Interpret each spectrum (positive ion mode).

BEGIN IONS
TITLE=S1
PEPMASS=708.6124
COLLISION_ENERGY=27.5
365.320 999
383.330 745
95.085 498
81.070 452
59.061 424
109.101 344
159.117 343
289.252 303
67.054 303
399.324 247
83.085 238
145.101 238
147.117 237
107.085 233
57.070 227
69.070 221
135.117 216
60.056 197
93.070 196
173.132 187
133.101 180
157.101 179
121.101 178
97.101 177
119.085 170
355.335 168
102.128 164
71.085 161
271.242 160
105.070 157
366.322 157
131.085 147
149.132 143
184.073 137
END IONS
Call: Ion formula probably C43H82NO6+. Another ion of the same compound would help confirm this. (p = 0.88).
Peaks: m/z 383.330 C27H43O+ | m/z 365.320 C27H41+ | m/z 355.335 C26H43+ | m/z 289.252 C20H33O+ | m/z 271.242 C20H31+ | m/z 173.132 C13H17+ | m/z 159.117 C12H15+ | m/z 157.101 C12H13+ | m/z 149.132 C11H17+ | m/z 147.117 C11H15+ | m/z 145.101 C11H13+ | m/z 135.117 C10H15+ | m/z 133.101 C10H13+ | m/z 131.085 C10H11+ | m/z 119.085 C9H11+ | m/z 109.101 C8H13+ | m/z 107.085 C8H11+ | m/z 105.070 C8H9+ | m/z 102.128 C6H16N+ | m/z 97.101 C7H13+ | m/z 95.085 C7H11+ | m/z 93.070 C7H9+ | m/z 83.085 C6H11+ | m/z 81.070 C6H9+ | m/z 71.085 C5H11+ | m/z 69.070 C5H9+ | m/z 67.054 C5H7+ | m/z 57.070 C4H9+

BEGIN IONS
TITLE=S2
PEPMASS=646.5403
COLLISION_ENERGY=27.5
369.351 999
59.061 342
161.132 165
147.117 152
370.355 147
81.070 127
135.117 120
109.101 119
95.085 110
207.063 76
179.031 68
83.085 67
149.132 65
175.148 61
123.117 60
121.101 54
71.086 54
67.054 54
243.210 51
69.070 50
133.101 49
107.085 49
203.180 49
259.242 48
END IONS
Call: Ion C40H72NO5+, likely [M+NH4]+ of C40H68O5; structure open. Class: Steroids and steroid derivatives. (p = 0.84).
Peaks: m/z 369.351 C27H45+ | m/z 259.242 C19H31+ | m/z 243.210 C18H27+ | m/z 175.148 C13H19+ | m/z 161.132 C12H17+ | m/z 149.132 C11H17+ | m/z 147.117 C11H15+ | m/z 135.117 C10H15+ | m/z 133.101 C10H13+ | m/z 109.101 C8H13+ | m/z 107.085 C8H11+ | m/z 95.085 C7H11+ | m/z 83.085 C6H11+ | m/z 81.070 C6H9+ | m/z 71.086 C5H11+ | m/z 69.070 C5H9+ | m/z 67.054 C5H7+

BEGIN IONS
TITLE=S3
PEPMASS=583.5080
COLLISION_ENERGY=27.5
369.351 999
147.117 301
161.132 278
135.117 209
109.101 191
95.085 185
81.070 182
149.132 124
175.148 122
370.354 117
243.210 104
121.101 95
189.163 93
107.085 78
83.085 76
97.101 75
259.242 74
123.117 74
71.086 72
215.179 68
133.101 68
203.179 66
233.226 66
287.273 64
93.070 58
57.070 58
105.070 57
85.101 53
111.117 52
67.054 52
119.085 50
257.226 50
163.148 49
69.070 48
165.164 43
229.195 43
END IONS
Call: Ion C39H67O3+, likely [M+H]+ of C39H66O3; structure open. (p = 0.77).
Peaks: m/z 369.351 C27H45+ | m/z 287.273 C21H35+ | m/z 259.242 C19H31+ | m/z 257.226 C19H29+ | m/z 243.210 C18H27+ | m/z 233.226 C17H29+ | m/z 229.195 C17H25+ | m/z 215.179 C16H23+ | m/z 203.179 C15H23+ | m/z 189.163 C14H21+ | m/z 175.148 C13H19+ | m/z 165.164 C12H21+ | m/z 163.148 C12H19+ | m/z 161.132 C12H17+ | m/z 149.132 C11H17+ | m/z 147.117 C11H15+ | m/z 135.117 C10H15+ | m/z 133.101 C10H13+ | m/z 119.085 C9H11+ | m/z 111.117 C8H15+ | m/z 109.101 C8H13+ | m/z 107.085 C8H11+ | m/z 105.070 C8H9+ | m/z 97.101 C7H13+ | m/z 95.085 C7H11+ | m/z 93.070 C7H9+ | m/z 85.101 C6H13+ | m/z 83.085 C6H11+ | m/z 81.070 C6H9+ | m/z 71.086 C5H11+ | m/z 69.070 C5H9+ | m/z 67.054 C5H7+ | m/z 57.070 C4H9+

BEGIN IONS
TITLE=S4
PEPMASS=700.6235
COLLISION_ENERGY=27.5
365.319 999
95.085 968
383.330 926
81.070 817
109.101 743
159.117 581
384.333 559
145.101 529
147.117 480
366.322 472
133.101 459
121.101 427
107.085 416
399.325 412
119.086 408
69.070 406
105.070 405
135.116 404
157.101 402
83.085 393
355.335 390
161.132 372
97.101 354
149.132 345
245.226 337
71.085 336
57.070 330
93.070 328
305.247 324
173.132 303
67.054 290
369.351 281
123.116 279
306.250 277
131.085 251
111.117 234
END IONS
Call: Tentative formulas, best first: C45H82NO4+ 0.78. The first would be C45H78O4 as [M+NH4]+. If C45H82NO4+: fragments: 399.325 C27H43O2+, 383.330 C27H43O+, 369.351 C27H45+, 365.319 C27H41+, 355.335 C26H43+, 305.247 C20H33O2+, 245.226 C18H29+, 173.132 C13H17+, 161.132 C12H17+, 159.117 C12H15+, 157.101 C12H13+, 149.132 C11H17+, 147.117 C11H15+, 145.101 C11H13+, 135.116 C10H15+, 133.101 C10H13+, 131.085 C10H11+, 119.086 C9H11+, 111.117 C8H15+, 109.101 C8H13+, 107.085 C8H11+, 105.070 C8H9+, 97.101 C7H13+, 95.085 C7H11+, 93.070 C7H9+, 83.085 C6H11+, 81.070 C6H9+, 71.085 C5H11+, 69.070 C5H9+, 67.054 C5H7+, 57.070 C4H9+. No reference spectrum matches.

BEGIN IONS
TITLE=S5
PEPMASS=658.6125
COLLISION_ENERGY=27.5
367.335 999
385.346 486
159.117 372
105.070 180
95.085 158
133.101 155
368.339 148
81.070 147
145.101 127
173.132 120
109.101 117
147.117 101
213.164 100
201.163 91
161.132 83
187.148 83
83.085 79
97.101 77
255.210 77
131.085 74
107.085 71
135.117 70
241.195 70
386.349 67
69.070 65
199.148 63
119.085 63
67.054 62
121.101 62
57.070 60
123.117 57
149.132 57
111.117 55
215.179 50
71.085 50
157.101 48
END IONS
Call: Composition C43H80NO3+; not identified further. Class: Steroids and steroid derivatives. (p = 0.98).
Peaks: m/z 385.346 C27H45O+ | m/z 255.210 C19H27+ | m/z 241.195 C18H25+ | m/z 215.179 C16H23+ | m/z 213.164 C16H21+ | m/z 201.163 C15H21+ | m/z 199.148 C15H19+ | m/z 187.148 C14H19+ | m/z 173.132 C13H17+ | m/z 161.132 C12H17+ | m/z 159.117 C12H15+ | m/z 157.101 C12H13+ | m/z 149.132 C11H17+ | m/z 147.117 C11H15+ | m/z 145.101 C11H13+ | m/z 135.117 C10H15+ | m/z 133.101 C10H13+ | m/z 131.085 C10H11+ | m/z 119.085 C9H11+ | m/z 111.117 C8H15+ | m/z 109.101 C8H13+ | m/z 107.085 C8H11+ | m/z 105.070 C8H9+ | m/z 97.101 C7H13+ | m/z 95.085 C7H11+ | m/z 83.085 C6H11+ | m/z 81.070 C6H9+ | m/z 71.085 C5H11+ | m/z 69.070 C5H9+ | m/z 67.054 C5H7+ | m/z 57.070 C4H9+

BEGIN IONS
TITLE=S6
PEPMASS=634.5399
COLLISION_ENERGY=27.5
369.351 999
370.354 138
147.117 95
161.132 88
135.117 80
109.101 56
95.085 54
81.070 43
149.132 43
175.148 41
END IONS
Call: [M+NH4]+ of C39H68O5; a weak lead is CCCOCCOCCOCCCCC(=O)OC1CCC2(C)C(=CCC3C2CCC2(C)C(C(C)CCCC(C)C)CCC32)C1 or something close to it. (p = 0.50).
Peaks: m/z 369.351 C27H45+ | m/z 175.148 C13H19+ | m/z 161.132 C12H17+ | m/z 149.132 C11H17+ | m/z 147.117 C11H15+ | m/z 135.117 C10H15+ | m/z 109.101 C8H13+ | m/z 95.085 C7H11+ | m/z 81.070 C6H9+

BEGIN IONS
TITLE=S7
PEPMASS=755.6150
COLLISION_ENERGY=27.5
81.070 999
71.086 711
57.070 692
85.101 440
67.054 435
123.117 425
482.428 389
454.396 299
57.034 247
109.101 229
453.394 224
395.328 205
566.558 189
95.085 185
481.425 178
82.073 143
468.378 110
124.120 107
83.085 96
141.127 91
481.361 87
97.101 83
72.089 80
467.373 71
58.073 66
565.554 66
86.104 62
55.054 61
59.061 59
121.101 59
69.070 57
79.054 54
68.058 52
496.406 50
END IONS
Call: Ion formula probably C46H84NaO6+.
Peaks: m/z 565.554 C37H73O3+ (loss of C9H11NaO3) | m/z 481.425 C30H57O4+ | m/z 467.373 C28H51O5+ | m/z 453.394 C28H53O4+ | m/z 395.328 C26H44NaO+ | m/z 141.127 C9H17O+ | m/z 109.101 C8H13+ | m/z 97.101 C7H13+ | m/z 95.085 C7H11+ | m/z 85.101 C6H13+ | m/z 83.085 C6H11+ | m/z 81.070 C6H9+ | m/z 79.054 C6H7+ | m/z 71.086 C5H11+ | m/z 69.070 C5H9+ | m/z 67.054 C5H7+ | m/z 57.070 C4H9+ | m/z 57.034 C3H5O+ | m/z 55.054 C4H7+

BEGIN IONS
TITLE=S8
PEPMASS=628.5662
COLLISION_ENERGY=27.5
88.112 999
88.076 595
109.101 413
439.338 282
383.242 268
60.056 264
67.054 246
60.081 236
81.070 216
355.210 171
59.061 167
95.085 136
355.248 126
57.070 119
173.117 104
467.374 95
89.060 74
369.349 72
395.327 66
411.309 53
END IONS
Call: Tentative formulas, best first: C41H74NO3+ 0.71. If C41H74NO3+: main product ions: 173.117 C9H17O3+, 109.101 C8H13+, 95.085 C7H11+, 88.112 C5H14N+, 88.076 C4H10NO+, 81.070 C6H9+, 67.054 C5H7+, 60.081 C3H10N+, 57.070 C4H9+. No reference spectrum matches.

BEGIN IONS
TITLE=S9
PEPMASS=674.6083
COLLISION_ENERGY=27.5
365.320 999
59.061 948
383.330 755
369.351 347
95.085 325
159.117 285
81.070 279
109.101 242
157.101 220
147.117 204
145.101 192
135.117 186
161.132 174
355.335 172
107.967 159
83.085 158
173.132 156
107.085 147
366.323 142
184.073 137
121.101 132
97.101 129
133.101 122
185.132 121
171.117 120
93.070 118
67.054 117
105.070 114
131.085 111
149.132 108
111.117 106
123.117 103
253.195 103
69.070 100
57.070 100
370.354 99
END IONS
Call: Fragments with one fitting formula: 173.132 C13H17+, 171.117 C13H15+, 161.132 C12H17+, 159.117 C12H15+, 157.101 C12H13+, 149.132 C11H17+, 147.117 C11H15+, 145.101 C11H13+, 135.117 C10H15+, 133.101 C10H13+, 131.085 C10H11+, 111.117 C8H15+, 109.101 C8H13+, 107.085 C8H11+, 105.070 C8H9+, 97.101 C7H13+, 95.085 C7H11+, 93.070 C7H9+, 83.085 C6H11+, 81.070 C6H9+, 69.070 C5H9+, 67.054 C5H7+, 59.061 C2H7N2+, 57.070 C4H9+. Formula: undetermined. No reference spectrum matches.

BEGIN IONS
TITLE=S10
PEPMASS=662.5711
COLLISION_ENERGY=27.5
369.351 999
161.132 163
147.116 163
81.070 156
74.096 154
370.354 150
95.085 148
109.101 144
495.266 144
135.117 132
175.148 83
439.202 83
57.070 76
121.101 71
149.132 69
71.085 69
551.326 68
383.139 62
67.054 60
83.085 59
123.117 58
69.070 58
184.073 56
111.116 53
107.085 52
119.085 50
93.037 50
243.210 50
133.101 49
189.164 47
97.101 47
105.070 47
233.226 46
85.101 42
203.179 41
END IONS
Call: Ion formula probably C41H76NO5+. (p = 0.70).
Peaks: m/z 369.351 C27H45+ | m/z 243.210 C18H27+ | m/z 233.226 C17H29+ | m/z 203.179 C15H23+ | m/z 189.164 C14H21+ | m/z 175.148 C13H19+ | m/z 161.132 C12H17+ | m/z 149.132 C11H17+ | m/z 147.116 C11H15+ | m/z 135.117 C10H15+ | m/z 133.101 C10H13+ | m/z 119.085 C9H11+ | m/z 111.116 C8H15+ | m/z 109.101 C8H13+ | m/z 107.085 C8H11+ | m/z 105.070 C8H9+ | m/z 97.101 C7H13+ | m/z 95.085 C7H11+ | m/z 85.101 C6H13+ | m/z 83.085 C6H11+ | m/z 81.070 C6H9+ | m/z 71.085 C5H11+ | m/z 69.070 C5H9+ | m/z 67.054 C5H7+ | m/z 57.070 C4H9+

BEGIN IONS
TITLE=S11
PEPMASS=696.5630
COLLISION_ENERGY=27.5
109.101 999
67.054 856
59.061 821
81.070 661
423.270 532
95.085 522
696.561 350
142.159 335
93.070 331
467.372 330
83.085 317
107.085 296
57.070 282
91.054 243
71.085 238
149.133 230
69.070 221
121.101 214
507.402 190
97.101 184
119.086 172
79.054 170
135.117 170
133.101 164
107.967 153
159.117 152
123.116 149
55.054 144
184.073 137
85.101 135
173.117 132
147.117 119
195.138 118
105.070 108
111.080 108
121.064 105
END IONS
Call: Fragments with one fitting formula: 173.117 C9H17O3+, 159.117 C12H15+, 149.133 C11H17+, 147.117 C11H15+, 142.159 C9H20N+, 135.117 C10H15+, 133.101 C10H13+, 121.064 C8H9O+, 119.086 C9H11+, 111.080 C7H11O+, 109.101 C8H13+, 107.085 C8H11+, 105.070 C8H9+, 97.101 C7H13+, 95.085 C7H11+, 93.070 C7H9+, 91.054 C7H7+, 85.101 C6H13+, 83.085 C6H11+, 81.070 C6H9+, 79.054 C6H7+, 71.085 C5H11+, 69.070 C5H9+, 67.054 C5H7+, 59.061 C2H7N2+, 57.070 C4H9+, 55.054 C4H7+. Commonly read as 91.054 (benzyl or tropylium), though other structures fit. Tentative formulas, best first: C38H74N5O6+ 0.09. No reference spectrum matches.

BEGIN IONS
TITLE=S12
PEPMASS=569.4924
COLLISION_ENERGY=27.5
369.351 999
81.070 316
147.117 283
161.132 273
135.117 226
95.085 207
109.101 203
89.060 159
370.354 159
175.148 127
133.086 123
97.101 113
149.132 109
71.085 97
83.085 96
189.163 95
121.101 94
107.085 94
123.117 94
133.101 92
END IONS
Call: Ion C38H65O3+, likely [M+H]+ of C38H64O3; structure open. (p = 0.71).
Peaks: m/z 369.351 C27H45+ | m/z 189.163 C14H21+ | m/z 175.148 C13H19+ | m/z 161.132 C12H17+ | m/z 149.132 C11H17+ | m/z 147.117 C11H15+ | m/z 135.117 C10H15+ | m/z 133.101 C10H13+ | m/z 109.101 C8H13+ | m/z 107.085 C8H11+ | m/z 97.101 C7H13+ | m/z 95.085 C7H11+ | m/z 83.085 C6H11+ | m/z 81.070 C6H9+ | m/z 71.085 C5H11+
Chance of each structure for C38H64O3 [M+H]+: 49% CC(C)CCCC(C)C1CCC2C3CC=C4CC(OC(=O)CCCCCCCCC5CO5)CCC4(C)C3CCC12C | 51% other

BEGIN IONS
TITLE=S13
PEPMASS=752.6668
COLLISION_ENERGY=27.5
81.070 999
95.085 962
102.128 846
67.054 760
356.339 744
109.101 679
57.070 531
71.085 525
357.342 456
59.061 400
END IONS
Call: Ion formula probably C46H88NO6+. The selected precursor is its M+2 isotope peak. (p = 0.63).

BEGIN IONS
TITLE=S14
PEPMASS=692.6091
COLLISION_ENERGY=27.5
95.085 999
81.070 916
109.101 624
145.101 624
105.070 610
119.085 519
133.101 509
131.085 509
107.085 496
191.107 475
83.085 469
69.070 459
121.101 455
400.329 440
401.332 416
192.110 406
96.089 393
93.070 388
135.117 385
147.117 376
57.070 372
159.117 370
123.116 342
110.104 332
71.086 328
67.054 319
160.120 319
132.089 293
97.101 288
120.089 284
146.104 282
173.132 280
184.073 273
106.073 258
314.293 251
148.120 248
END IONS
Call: Ion C43H80NO5+, likely [M+NH4]+ of C43H76O5; structure open. The selected precursor is its M+2 isotope peak. (p = 0.78).

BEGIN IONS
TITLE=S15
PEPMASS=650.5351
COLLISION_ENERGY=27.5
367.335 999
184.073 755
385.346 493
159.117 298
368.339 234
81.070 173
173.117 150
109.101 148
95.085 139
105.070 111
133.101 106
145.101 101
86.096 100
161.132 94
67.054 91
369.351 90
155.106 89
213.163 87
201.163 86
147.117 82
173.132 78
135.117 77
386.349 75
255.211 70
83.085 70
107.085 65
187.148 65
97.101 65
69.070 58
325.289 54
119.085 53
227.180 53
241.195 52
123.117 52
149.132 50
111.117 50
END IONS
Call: Fragments with one fitting formula: 173.132 C13H17+, 173.117 C9H17O3+, 161.132 C12H17+, 159.117 C12H15+, 155.106 C9H15O2+, 149.132 C11H17+, 147.117 C11H15+, 145.101 C11H13+, 135.117 C10H15+, 133.101 C10H13+, 119.085 C9H11+, 111.117 C8H15+, 109.101 C8H13+, 107.085 C8H11+, 105.070 C8H9+, 97.101 C7H13+, 95.085 C7H11+, 86.096 C5H12N+, 83.085 C6H11+, 81.070 C6H9+, 69.070 C5H9+, 67.054 C5H7+. Formula: undetermined. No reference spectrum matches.

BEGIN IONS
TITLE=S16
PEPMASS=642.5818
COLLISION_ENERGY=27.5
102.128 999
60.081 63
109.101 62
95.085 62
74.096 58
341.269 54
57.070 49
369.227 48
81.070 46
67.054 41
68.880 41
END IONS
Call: Ion formula probably C42H76NO3+. (p = 0.76).
Peaks: m/z 109.101 C8H13+ | m/z 95.085 C7H11+ | m/z 81.070 C6H9+ | m/z 67.054 C5H7+ | m/z 57.070 C4H9+
